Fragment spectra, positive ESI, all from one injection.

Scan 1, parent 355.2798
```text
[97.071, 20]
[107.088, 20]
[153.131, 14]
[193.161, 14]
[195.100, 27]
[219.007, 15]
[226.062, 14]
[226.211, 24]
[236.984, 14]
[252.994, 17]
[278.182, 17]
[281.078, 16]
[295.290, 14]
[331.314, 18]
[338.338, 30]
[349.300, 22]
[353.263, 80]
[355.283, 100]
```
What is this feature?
Best ion formula, uncertain: C19H40NaO4+. Another ion of the same compound would help confirm this. Some main peaks are unassigned, so the spectrum may be mixed. tR 7.2 min.

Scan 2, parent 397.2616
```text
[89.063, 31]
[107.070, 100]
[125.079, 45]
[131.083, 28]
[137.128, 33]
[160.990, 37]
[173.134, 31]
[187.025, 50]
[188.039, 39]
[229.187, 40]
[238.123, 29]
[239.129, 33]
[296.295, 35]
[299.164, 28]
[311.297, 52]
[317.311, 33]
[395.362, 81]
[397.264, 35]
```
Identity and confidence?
The ion is C19H41O6S+. A better scan would help confirm this. Some main peaks are unassigned, so the spectrum may be mixed. tR 7.2 min.

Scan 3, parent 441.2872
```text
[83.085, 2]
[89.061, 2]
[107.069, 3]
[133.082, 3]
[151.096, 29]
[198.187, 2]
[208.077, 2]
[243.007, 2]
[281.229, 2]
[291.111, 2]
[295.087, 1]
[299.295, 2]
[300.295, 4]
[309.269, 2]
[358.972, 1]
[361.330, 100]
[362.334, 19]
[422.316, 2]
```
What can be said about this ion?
C21H45O7S+; most likely C21H44O7S as [M+H]+. No structure assigned. A better scan would help confirm this. Estimated probability 0.70. tR 7.3 min.
Annotated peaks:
  361.330 C21H45O4+ (loss of SO3)
  151.096 C6H15O4+
Candidates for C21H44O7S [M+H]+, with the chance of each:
  2-[2-(2-pentadecoxyethoxy)ethoxy]ethyl hydrogen sulfate, CCCCCCCCCCCCCCCOCCOCCOCCOS(=O)(=O)O: 0.27
  CCCCCCC(CCCC)COCCOCCOCCOCCCS(=O)(=O)O: 0.09
  other: 0.64

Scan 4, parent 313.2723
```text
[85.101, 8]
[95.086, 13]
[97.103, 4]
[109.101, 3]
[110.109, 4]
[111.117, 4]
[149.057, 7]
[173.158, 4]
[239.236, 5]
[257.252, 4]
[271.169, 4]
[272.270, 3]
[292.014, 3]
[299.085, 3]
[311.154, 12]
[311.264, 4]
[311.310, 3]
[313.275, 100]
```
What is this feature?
Best ion formula, uncertain: C19H37O3+. tR 7.2 min.

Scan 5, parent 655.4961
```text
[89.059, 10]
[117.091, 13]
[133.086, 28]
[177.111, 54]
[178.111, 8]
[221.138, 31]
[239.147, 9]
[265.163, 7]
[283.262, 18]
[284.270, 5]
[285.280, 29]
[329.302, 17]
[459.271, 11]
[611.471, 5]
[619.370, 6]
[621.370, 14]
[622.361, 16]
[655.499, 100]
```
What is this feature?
C34H71O11+; most likely C34H70O11 as [M+H]+. No structure assigned. Estimated probability 0.75. tR 7.3 min.
Annotated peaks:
  655.499 C34H71O11+ (precursor)
  611.471 C32H67O10+ (loss of C2H4O)
  329.302 C20H41O3+
  285.280 C18H37O2+
  283.262 C18H35O2+
  265.163 C12H25O6+
  239.147 C10H23O6+
  221.138 C10H21O5+
  177.111 C8H17O4+
  133.086 C6H13O3+
  117.091 C6H13O2+
  89.059 C4H9O2+
Candidates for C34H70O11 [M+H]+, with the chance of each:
  CCCCCCCCCCCCCCOCCOCCOCCOCCOCCOCCOCCOCCOCCOCCO: 0.38
  CCCCCCCCCCCOCC(C)OCC(C)OCC(C)OCCOCCOCCOCCOCCOCCOCCO: 0.03
  other: 0.59

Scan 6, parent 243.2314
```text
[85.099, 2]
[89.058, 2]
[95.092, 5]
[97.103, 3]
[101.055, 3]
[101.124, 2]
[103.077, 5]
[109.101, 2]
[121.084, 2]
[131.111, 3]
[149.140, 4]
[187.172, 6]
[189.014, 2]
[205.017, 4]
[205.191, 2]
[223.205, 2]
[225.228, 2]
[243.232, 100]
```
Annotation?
C15H31O2+; most likely C15H30O2 as [M+H]+. No structure assigned. tR 7.4 min.

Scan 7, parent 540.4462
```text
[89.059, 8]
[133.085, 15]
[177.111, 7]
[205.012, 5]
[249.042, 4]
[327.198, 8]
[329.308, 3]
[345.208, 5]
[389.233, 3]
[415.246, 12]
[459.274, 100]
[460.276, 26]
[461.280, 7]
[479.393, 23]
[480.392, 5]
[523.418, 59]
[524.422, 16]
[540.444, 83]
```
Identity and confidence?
Best ion formula, uncertain: C28H62NO8+. A better scan would help confirm this. tR 7.4 min.

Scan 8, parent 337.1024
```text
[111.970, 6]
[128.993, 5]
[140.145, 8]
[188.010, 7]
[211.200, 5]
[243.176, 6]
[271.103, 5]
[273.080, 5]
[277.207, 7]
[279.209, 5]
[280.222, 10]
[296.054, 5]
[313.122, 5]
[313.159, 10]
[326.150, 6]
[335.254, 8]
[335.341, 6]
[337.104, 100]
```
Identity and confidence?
Best ion formula, uncertain: C18H18NaO5+. Another ion of the same compound would help confirm this. tR 7.2 min.

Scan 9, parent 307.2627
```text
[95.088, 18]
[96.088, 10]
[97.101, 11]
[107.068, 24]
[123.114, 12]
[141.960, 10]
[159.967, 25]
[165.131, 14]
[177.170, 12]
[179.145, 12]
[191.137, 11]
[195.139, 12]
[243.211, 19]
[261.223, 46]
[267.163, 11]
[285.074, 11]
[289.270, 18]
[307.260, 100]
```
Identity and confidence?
The ion is C20H35O2+. tR 7.1 min.

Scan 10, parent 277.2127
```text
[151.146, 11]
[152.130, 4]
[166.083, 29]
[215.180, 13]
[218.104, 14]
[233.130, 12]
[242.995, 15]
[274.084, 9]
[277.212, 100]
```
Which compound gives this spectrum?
Best ion formula, uncertain: C16H30NaO2+. A better scan would help confirm this. tR 7.2 min.

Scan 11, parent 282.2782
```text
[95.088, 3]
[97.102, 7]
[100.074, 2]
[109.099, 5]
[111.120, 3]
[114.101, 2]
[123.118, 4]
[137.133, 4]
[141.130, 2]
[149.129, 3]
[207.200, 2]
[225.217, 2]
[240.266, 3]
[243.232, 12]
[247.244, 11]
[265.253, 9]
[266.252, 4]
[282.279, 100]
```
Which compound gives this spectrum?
The ion is C18H36NO+. A better scan would help confirm this. tR 7.3 min.

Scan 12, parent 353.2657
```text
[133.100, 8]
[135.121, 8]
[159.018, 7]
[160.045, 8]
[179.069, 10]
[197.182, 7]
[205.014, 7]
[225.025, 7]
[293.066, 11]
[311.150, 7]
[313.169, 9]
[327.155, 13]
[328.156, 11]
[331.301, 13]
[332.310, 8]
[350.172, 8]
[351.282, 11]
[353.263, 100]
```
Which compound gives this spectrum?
The ion is C19H38NaO4+. Another ion of the same compound would help confirm this. tR 7.3 min.

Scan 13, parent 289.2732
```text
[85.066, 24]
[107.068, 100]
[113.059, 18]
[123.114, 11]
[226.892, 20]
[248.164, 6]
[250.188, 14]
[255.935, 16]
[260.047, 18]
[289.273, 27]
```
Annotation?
The ion is C17H37O3+. A better scan would help confirm this. Some main peaks are unassigned, so the spectrum may be mixed. tR 7.1 min.

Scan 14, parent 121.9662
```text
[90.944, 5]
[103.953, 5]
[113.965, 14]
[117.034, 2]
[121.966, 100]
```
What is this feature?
Reads as inorganic or metal-containing ion. A better scan would help confirm this. Estimated probability 0.76. tR 7.3 min.

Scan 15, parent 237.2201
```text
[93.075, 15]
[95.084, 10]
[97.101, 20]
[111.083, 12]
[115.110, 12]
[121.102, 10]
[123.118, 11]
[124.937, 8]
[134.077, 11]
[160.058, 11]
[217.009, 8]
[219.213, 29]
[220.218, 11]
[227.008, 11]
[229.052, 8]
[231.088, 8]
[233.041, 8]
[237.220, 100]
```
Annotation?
Best ion formula, uncertain: C16H29O+. tR 7.2 min.

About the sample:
Species: Homo sapiens
Acquired on: maXis
Preparation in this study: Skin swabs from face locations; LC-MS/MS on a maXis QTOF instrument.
Sample: time: day 14, 88 hours after use; material: facial skin swab; treatment: Colgate facial cleanser
Data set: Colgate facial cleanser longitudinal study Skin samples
